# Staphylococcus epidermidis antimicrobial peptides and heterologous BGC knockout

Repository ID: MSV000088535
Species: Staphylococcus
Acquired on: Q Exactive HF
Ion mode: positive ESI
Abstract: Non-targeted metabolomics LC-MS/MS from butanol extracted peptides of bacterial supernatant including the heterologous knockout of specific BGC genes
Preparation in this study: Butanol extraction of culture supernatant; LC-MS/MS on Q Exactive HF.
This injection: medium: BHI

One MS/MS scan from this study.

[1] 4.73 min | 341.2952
- Strong, above 20% of base peak: 105.0703 [C8H9+]	341.2952 [precursor]
- Weak, below 20%: 81.0702 [C6H9+]	121.0649	152.1308	155.0852 [C12H11+]	173.0967	219.0693	237.2322 [C15H29N2+]	243.1845	303.3247
Assignment: Ion formula probably C23H37N2+. (p = 0.64).
Candidates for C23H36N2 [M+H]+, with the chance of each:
  31% N-[(1S,2S)-2-phenylcyclopentyl]-1-azacyclotridecen-2-amine, c1ccc(C2CCCC2NC2=NCCCCCCCCCCC2)cc1
  69% something else
